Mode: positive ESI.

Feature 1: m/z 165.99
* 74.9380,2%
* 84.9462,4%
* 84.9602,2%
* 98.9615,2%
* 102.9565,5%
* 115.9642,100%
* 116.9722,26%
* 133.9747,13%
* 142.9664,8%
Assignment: Reads as inorganic or metal-containing ion. RT = 6.1 min

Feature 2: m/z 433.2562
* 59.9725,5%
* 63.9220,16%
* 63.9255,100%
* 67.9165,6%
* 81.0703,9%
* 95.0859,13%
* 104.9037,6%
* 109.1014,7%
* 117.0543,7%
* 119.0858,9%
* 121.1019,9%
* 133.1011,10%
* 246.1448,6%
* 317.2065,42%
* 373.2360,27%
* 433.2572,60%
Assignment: Small ions: 133.1011 C10H13+, 119.0858 C9H11+, 117.0543 C5H9O3+, 109.1014 C8H13+, 95.0859 C7H11+, 81.0703 C6H9+. No formula scored well. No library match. RT = 6.1 min

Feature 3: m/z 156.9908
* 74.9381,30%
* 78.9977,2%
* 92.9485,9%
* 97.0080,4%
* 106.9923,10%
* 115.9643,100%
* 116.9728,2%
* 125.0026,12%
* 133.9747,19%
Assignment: Reads as inorganic or metal-containing ion. This scan alone may not settle the call. RT = 6.1 min

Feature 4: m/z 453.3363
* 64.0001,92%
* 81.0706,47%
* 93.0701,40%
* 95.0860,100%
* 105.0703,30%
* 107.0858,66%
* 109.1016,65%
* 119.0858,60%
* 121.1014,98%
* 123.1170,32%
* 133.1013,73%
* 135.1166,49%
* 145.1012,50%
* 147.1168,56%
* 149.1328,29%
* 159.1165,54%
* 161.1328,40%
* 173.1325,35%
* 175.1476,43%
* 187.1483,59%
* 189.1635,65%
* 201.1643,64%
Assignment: Small ions: 173.1325 C13H17+, 161.1328 C12H17+, 149.1328 C11H17+, 147.1168 C11H15+, 145.1012 C11H13+, 133.1013 C10H13+, 123.1170 C9H15+, 119.0858 C9H11+, 109.1016 C8H13+, 107.0858 C8H11+, 105.0703 C8H9+, 95.0860 C7H11+, 93.0701 C7H9+, 81.0706 C6H9+. No formula scored well. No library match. RT = 6.1 min

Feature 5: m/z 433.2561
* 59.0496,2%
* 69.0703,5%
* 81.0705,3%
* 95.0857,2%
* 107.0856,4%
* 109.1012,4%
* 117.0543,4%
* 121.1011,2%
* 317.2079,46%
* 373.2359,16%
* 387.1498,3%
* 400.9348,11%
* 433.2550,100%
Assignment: Small ions: 117.0543 C5H9O3+, 109.1012 C8H13+, 107.0856 C8H11+, 95.0857 C7H11+, 81.0705 C6H9+, 69.0703 C5H9+. No formula scored well. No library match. RT = 6.2 min

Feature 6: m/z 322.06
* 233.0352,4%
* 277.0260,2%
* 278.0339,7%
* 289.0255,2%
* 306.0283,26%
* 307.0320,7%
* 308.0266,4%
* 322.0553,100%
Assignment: No formula scored well. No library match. RT = 6.2 min

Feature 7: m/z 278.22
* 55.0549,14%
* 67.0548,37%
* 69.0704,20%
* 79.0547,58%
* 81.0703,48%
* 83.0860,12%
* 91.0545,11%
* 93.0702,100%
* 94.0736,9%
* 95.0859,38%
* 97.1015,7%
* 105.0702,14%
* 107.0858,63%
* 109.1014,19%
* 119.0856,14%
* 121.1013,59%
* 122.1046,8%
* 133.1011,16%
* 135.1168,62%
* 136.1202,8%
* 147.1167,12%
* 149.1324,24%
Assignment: Best ion formula, uncertain: C18H29O2+. The selected precursor is its M+1 isotope peak. RT = 6.2 min

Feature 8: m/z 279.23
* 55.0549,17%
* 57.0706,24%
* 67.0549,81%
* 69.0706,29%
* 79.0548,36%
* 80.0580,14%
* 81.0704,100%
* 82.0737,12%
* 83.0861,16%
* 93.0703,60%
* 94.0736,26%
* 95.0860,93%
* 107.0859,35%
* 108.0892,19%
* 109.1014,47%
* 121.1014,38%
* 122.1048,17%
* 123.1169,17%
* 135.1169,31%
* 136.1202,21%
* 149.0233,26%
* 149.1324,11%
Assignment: Small ions: 149.1324 C11H17+, 123.1169 C9H15+, 83.0861 C6H11+, 79.0548 C6H7+, 69.0706 C5H9+, 67.0549 C5H7+, 55.0549 C4H7+. No formula scored well. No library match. RT = 6.2 min

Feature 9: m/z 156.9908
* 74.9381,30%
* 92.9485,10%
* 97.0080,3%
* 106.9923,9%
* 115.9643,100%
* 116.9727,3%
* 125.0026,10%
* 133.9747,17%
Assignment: Reads as inorganic or metal-containing ion. This scan alone may not settle the call. RT = 6.2 min

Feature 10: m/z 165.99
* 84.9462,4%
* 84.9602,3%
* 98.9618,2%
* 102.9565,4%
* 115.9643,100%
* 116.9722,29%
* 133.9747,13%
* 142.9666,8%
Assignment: Reads as inorganic or metal-containing ion. RT = 6.2 min

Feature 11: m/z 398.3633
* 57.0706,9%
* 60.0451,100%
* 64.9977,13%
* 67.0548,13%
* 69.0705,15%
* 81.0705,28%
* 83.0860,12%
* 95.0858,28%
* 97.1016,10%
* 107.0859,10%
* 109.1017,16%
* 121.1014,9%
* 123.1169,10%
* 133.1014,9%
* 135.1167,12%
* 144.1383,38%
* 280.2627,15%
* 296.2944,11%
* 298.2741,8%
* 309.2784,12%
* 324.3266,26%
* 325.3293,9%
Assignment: Small ions: 144.1383 C8H18NO+, 133.1014 C10H13+, 123.1169 C9H15+, 109.1017 C8H13+, 107.0859 C8H11+, 97.1016 C7H13+, 95.0858 C7H11+, 83.0860 C6H11+, 81.0705 C6H9+, 69.0705 C5H9+, 67.0548 C5H7+, 60.0451 C2H6NO+. No formula scored well. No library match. RT = 6.2 min

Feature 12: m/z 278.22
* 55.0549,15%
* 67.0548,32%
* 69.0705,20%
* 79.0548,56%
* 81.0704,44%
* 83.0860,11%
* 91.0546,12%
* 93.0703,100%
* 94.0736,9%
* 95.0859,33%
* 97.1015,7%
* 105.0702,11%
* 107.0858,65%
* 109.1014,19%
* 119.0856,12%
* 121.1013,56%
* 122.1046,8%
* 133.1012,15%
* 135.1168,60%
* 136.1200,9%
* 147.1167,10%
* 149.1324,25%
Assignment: Best ion formula, uncertain: C18H29O2+. The selected precursor is its M+1 isotope peak. RT = 6.2 min

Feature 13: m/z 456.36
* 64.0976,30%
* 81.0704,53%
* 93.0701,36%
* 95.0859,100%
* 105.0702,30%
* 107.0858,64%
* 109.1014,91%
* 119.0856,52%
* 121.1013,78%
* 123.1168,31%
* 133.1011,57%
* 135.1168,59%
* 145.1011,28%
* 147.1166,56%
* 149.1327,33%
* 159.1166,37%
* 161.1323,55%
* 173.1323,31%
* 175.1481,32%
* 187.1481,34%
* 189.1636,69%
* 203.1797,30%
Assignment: Small ions: 173.1323 C13H17+, 161.1323 C12H17+, 159.1166 C12H15+, 149.1327 C11H17+, 147.1166 C11H15+, 145.1011 C11H13+, 133.1011 C10H13+, 123.1168 C9H15+, 119.0856 C9H11+, 109.1014 C8H13+, 107.0858 C8H11+, 105.0702 C8H9+, 95.0859 C7H11+, 93.0701 C7H9+, 81.0704 C6H9+. No formula scored well. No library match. RT = 6.2 min

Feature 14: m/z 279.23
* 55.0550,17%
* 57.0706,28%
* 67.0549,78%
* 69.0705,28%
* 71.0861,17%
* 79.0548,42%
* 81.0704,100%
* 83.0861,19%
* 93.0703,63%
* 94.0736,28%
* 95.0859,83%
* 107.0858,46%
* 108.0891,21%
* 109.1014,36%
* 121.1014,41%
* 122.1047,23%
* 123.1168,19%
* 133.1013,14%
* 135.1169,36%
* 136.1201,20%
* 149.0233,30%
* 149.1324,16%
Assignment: Small ions: 149.1324 C11H17+, 123.1168 C9H15+, 83.0861 C6H11+, 79.0548 C6H7+, 71.0861 C5H11+, 69.0705 C5H9+, 67.0549 C5H7+. No formula scored well. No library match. RT = 6.3 min

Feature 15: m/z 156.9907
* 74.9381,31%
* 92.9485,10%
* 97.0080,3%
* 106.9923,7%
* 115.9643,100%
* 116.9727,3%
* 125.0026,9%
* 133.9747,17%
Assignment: Reads as inorganic or metal-containing ion. RT = 6.3 min

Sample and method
Source: Euphorbiaceae
Mass spectrometer: Q-Exactive Plus
Study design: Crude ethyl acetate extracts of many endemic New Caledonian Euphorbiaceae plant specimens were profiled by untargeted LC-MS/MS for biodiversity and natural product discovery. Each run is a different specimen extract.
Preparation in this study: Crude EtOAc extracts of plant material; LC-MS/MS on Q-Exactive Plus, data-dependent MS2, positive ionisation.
Setting: New Caledonia
Extract: ethyl acetate
Material: plant crude extract
Method: Q-Exactive Plus, ddMS2, positive mode
Title: New Caledonian Euphorbiaceae part2
MassIVE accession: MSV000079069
